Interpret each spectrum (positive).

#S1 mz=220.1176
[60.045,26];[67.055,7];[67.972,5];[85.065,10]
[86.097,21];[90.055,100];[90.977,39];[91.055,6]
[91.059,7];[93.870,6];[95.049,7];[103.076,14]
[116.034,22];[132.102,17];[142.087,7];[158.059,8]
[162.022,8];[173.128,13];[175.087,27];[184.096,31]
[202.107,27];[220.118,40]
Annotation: [M+H]+ of C9H17NO5, probably pantothenic acid, CC(C)(CO)C(O)C(=O)NCCC(=O)O. Likely class: Organooxygen compounds. Retention time: 35 s.
Structure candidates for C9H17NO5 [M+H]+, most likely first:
pantothenic acid, CC(C)(CO)C(O)C(=O)NCCC(=O)O 0.85
none of these 0.15
Peaks:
60.045: C2H6NO+
67.055: C5H7+
85.065: C5H9O+
86.097: C5H12N+
90.055: C3H8NO2+
91.055: C7H7+
95.049: C6H7O+
103.076: C5H11O2+ from *C(O)C(C)(C)CO
116.034: C4H6NO3+ from *C(=O)NCCC(=O)O
132.102: C6H14NO2+ (C3H4O3 lost)
142.087: C7H12NO2+ (C2H6O3 lost)
184.096: C9H14NO3+ (2 H2O lost)
202.107: C9H16NO4+ (H2O lost)
220.118: C9H18NO5+ (precursor)

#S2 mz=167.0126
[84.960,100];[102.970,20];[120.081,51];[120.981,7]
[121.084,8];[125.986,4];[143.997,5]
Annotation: Likely calcium adduct ion: CaC5H7N2O2+. Retention time: 37 s.

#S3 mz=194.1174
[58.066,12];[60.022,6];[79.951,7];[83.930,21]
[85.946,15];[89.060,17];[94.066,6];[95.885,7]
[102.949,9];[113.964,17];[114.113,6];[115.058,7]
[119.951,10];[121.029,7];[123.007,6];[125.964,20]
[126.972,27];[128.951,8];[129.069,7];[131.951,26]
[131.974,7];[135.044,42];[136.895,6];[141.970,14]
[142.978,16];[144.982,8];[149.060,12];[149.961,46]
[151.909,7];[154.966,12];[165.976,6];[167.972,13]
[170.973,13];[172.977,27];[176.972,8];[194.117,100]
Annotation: Ion formula C11H16NO2+; adduct and structure open. A better scan would help confirm this. Much of the strong signal is not assigned to this ion. Retention time: 37 s.

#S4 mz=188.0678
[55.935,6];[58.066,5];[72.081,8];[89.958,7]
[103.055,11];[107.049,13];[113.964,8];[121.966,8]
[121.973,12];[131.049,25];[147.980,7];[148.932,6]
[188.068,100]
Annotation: Tentative composition C9H11NNaO2+. A better scan would help confirm this. Retention time: 30 s.

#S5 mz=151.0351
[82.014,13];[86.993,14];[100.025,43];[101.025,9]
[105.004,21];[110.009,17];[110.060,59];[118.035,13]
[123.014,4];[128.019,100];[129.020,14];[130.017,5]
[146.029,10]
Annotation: Likely magnesium adduct ion: MgC5H7N2O2+. A better scan would help confirm this. Retention time: 32 s.

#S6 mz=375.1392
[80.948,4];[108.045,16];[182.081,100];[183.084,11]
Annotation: [M+NH4]+ of C15H19NO9; a weak lead is COc1cc(NC(C)=O)ccc1OC1OC(C(=O)O)C(O)C(O)C1O or something close to it. Likely class: Organooxygen compounds. Retention time: 33 s.
Structure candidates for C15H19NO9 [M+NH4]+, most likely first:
COc1cc(NC(C)=O)ccc1OC1OC(C(=O)O)C(O)C(O)C1O 0.62
COc1ccc(NC(C)=O)cc1OC1OC(C(=O)O)C(O)C(O)C1O (in silico) 0.05
none of these 0.33
Peaks:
108.045: C6H6NO+
182.081: C9H12NO3+

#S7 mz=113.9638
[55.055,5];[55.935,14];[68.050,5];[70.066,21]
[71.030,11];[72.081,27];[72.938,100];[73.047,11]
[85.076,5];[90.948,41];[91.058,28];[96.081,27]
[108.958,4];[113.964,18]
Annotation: Likely iron adduct ion: FeC2H4NO+. Retention time: 35 s.

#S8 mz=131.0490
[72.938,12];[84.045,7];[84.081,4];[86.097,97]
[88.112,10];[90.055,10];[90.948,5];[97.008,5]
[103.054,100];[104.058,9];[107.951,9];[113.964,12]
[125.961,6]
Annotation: Precursor loses CO to 103.054. Fragments with one fitting formula: 103.054 C8H7+. Formula: undetermined. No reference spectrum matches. Retention time: 30 s.

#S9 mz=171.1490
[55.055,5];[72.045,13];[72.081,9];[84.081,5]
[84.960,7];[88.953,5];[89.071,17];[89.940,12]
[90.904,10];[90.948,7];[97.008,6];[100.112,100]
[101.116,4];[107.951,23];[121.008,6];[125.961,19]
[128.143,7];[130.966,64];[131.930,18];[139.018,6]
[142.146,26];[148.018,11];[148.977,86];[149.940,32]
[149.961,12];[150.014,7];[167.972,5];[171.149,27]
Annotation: Ion C9H19N2O+, likely [M+H]+ of C9H18N2O; structure open. Much of the strong signal is not assigned to this ion. Retention time: 38 s.

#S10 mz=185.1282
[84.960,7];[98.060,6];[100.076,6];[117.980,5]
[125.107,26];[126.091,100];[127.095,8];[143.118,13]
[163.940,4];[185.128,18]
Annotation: [M+H]+ of C9H16N2O2; best candidate, uncertain: N-[3-(2-oxopyrrolidin-1-yl)propyl]acetamide, CC(=O)NCCCN1CCCC1=O. Retention time: 39 s.
Structure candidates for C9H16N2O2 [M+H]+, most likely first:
N-[3-(2-oxopyrrolidin-1-yl)propyl]acetamide, CC(=O)NCCCN1CCCC1=O 0.51
none of these 0.49
Peaks:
98.060: C5H8NO+ (C4H9NO lost)
100.076: C5H10NO+ (C4H7NO lost)
125.107: C7H13N2+ (C2H4O2 lost)
126.091: C7H12NO+ (C2H5NO lost)
143.118: C7H15N2O+ (C2H2O lost)
185.128: C9H17N2O2+ (precursor)

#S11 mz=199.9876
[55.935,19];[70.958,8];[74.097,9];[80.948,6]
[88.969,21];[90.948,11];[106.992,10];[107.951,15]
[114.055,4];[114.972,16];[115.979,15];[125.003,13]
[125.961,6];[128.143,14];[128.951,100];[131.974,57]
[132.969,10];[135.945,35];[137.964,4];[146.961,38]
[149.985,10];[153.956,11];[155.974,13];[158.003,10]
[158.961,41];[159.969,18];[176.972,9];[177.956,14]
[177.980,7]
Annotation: Likely inorganic or metal-containing ion. Retention time: 38 s.

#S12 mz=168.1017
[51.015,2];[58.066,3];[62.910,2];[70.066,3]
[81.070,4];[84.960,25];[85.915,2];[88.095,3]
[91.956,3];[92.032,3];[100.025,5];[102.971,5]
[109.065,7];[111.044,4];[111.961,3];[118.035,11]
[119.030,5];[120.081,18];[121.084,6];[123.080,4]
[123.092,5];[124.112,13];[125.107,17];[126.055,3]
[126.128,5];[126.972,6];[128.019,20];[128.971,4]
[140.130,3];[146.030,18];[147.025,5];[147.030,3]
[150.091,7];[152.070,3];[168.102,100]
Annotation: Tentative composition C9H14NO2+. Retention time: 39 s.

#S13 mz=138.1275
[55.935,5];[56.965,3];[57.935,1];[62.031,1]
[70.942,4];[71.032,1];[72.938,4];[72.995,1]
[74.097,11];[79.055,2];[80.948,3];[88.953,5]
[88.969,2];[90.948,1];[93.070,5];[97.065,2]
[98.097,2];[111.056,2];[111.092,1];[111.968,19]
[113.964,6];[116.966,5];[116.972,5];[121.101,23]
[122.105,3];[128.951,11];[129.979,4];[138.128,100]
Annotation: Ion formula C9H16N+; adduct and structure open. Retention time: 30 s.

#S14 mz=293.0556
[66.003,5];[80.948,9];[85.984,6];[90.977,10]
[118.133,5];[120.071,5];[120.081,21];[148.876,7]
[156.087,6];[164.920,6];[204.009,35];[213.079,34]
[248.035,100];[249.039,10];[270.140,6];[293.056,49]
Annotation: [M+Na]+ of C11H14N2O4S; best candidate, uncertain: 3-(Cystein-S-yl)paracetamol, CC(=O)Nc1ccc(O)c(SCC(N)C(=O)O)c1. Likely class: Carboxylic acids and derivatives. This ion alone may not settle the call. Retention time: 31 s.
Peaks:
120.081: C8H10N+
204.009: C8H7NNaO2S+ (C3H7NO2 lost)
248.035: C10H11NNaO3S+ (CH3NO lost)
293.056: C11H14N2NaO4S+ (precursor)

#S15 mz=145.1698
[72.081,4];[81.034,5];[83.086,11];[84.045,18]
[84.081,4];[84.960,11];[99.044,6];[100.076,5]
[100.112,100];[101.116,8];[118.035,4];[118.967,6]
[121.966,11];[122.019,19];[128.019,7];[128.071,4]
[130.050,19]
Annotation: Ion C8H21N2+, likely [M+H]+ of C8H20N2; structure open. Likely class: Organonitrogen compounds. Retention time: 37 s.
Peaks:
72.081: C4H10N+ (C4H11N lost)
100.112: C6H14N+ (C2H7N lost)

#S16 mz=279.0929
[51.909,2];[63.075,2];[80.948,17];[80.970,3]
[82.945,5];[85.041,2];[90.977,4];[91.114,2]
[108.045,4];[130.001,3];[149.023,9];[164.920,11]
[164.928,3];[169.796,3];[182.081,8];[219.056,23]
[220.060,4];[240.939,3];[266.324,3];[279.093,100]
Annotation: Tentative composition C18H16OP+. A better scan would help confirm this. Retention time: 36 s.

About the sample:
Organism or sample type: Homo sapiens
MS platform: Q Exactive
Study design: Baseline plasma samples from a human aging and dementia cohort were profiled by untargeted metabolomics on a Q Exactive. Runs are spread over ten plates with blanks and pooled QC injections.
This injection: material: blood plasma
Project: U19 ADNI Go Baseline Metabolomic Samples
